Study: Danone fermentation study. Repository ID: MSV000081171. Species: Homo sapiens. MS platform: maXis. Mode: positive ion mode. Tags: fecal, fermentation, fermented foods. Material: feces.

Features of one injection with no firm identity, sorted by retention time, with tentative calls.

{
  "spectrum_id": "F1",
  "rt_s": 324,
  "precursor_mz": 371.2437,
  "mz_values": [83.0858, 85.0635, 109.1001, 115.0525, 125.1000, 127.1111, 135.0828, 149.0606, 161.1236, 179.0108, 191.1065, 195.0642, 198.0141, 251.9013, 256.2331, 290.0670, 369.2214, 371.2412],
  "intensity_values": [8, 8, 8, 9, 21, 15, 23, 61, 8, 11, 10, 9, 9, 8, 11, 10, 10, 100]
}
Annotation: Best ion formula, uncertain: C20H35O6+. A better scan would help confirm this.

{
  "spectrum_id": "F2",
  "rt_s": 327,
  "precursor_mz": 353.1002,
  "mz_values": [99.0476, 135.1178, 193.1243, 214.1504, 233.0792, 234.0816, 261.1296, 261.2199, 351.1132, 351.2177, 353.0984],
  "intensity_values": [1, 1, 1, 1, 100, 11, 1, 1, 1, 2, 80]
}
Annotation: Likely formula C18H18O6 ([M+Na]+, ion C18H18NaO6+).
Possible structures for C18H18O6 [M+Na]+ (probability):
- O=C(OCCOCCOC(=O)c1ccccc1O)c1ccccc1 (in silico) 0.19
- none of these 0.81

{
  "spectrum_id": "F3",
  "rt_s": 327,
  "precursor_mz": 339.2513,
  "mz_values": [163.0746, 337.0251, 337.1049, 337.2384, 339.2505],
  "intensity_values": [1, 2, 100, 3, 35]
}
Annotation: Best ion formula, uncertain: C18H36NaO4+. Some main peaks are unassigned, so the spectrum may be mixed.

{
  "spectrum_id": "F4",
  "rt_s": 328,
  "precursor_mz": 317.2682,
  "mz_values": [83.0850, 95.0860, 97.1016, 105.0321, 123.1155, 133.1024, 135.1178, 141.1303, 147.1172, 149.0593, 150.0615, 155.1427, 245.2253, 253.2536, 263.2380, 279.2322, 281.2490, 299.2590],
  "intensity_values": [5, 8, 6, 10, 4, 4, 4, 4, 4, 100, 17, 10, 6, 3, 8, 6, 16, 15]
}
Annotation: Likely formula C18H36O4 ([M+H]+, ion C18H37O4+).

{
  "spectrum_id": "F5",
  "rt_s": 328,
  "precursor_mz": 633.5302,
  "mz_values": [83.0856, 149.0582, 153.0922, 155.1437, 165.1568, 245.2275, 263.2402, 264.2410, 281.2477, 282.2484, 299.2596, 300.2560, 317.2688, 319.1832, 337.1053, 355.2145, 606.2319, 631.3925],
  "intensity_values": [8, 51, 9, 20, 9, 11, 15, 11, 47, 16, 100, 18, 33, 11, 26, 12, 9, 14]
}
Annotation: The ion is C36H73O8+. A better scan would help confirm this.

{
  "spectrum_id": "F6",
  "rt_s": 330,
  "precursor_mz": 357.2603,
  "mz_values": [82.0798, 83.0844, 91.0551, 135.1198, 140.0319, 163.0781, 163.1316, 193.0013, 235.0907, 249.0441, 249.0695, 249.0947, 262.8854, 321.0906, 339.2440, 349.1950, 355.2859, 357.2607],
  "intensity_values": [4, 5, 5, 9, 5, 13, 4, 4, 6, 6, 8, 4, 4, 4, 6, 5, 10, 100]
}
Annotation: Best ion formula, uncertain: C18H38NaO5+. Another ion of the same compound would help confirm this.

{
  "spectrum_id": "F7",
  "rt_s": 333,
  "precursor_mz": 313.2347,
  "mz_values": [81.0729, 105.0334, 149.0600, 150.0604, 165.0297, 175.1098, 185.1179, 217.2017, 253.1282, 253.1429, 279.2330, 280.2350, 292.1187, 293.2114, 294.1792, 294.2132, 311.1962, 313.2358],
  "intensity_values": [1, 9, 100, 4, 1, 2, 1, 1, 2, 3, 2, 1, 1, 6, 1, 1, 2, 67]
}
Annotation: The ion is C16H34NaO4+. Another ion of the same compound would help confirm this.

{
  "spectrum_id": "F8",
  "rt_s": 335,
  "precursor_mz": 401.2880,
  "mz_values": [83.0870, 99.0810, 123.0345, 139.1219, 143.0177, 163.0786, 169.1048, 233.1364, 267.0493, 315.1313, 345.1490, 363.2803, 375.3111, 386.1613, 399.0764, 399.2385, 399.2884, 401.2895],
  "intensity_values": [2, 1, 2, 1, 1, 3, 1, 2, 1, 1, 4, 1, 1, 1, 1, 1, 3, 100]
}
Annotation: Best ion formula, uncertain: C20H42NaO6+. Another ion of the same compound would help confirm this.
